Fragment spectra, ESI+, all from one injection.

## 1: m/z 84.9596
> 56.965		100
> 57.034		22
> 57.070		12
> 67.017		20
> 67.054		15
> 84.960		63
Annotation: Precursor loses CO to 56.965. Eluted at 120 s.

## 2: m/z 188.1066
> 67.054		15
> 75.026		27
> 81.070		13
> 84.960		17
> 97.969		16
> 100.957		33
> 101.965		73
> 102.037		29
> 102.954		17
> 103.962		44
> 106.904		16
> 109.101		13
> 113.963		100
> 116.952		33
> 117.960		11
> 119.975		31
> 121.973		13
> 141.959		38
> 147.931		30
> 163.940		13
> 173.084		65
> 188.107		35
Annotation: Tentative composition C12H14NO+. The call may need more than this one scan. Much of the strong signal is not assigned to this ion. Eluted at 130 s.

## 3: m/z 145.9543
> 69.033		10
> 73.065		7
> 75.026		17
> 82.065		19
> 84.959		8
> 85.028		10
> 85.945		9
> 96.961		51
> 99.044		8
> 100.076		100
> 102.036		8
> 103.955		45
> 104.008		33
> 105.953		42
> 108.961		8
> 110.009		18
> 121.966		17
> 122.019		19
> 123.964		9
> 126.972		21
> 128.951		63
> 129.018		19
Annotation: Likely inorganic or metal-containing ion. Eluted at 119 s.

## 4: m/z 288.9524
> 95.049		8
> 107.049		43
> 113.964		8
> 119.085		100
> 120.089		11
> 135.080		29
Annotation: Unknown. Eluted at 148 s.

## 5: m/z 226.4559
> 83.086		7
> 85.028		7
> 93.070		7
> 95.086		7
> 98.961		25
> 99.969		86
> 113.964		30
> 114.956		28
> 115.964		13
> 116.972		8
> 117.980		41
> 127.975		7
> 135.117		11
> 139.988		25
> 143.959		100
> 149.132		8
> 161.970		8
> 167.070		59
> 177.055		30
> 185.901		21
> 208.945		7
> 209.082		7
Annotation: No confident match or formula. Eluted at 117 s.

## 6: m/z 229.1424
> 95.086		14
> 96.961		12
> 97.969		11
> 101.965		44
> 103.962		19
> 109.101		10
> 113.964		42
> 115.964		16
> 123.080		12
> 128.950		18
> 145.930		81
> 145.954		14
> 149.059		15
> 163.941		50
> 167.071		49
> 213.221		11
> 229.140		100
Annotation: Low-mass fragments fit 109.101 C8H13+, 95.086 C7H11+. Eluted at 134 s.

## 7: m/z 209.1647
> 59.049		17 <C3H7O+ (loss of C9H14N2)>
> 65.038		3
> 67.054		54 <C5H7+ (loss of C7H14N2O)>
> 84.960		9
> 95.049		85 <C6H7O+ (loss of C6H14N2)>
> 95.085		3
> 111.008		29
> 115.123		100 <C6H15N2+ (loss of C6H6O)>
> 116.126		3
> 121.065		11 <C8H9O+ (loss of C4H12N2)>
> 129.018		69
> 131.049		3
> 139.003		35
> 145.029		3
> 145.930		3
> 147.028		3
> 149.060		11
> 157.013		14
> 175.024		4
> 177.055		16
> 181.087		3
> 191.070		10
Annotation: Tentative composition C12H21N2O+. The call may need more than this one scan. Eluted at 120 s.
Ranked candidates for C12H20N2O [M+H]+: 1-(2,6-dimethylpiperazin-1-yl)hexa-2,4-dien-1-one, CC=CC=CC(=O)N1C(C)CNCC1C: 10% | 1-[(2R,5S)-2,5-dimethylpiperazin-1-yl]hexa-2,4-dien-1-one, CC=CC=CC(=O)N1CC(C)NCC1C: 8% | 1-(3,5-dimethylpiperazin-1-yl)hexa-2,4-dien-1-one, CC=CC=CC(=O)N1CC(C)NC(C)C1: 3% | none of these: 79%

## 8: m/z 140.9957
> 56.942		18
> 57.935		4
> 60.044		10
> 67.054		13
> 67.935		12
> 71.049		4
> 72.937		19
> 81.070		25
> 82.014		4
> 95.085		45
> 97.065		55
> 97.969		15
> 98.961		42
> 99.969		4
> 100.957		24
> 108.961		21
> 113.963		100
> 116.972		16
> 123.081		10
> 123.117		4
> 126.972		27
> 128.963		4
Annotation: Likely inorganic or metal-containing ion. Eluted at 141 s.

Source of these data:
Listed for the study as a whole: Aspergillaceae sp., Meruliaceae sp.
MS platform: Q Exactive Plus
Extract: ethanol swab extract
Method: reverse phase LC-MS/MS, Q Exactive Plus
Material: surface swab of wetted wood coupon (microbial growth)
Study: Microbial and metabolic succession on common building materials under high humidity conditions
Keywords: metabolomics, built environment, wood
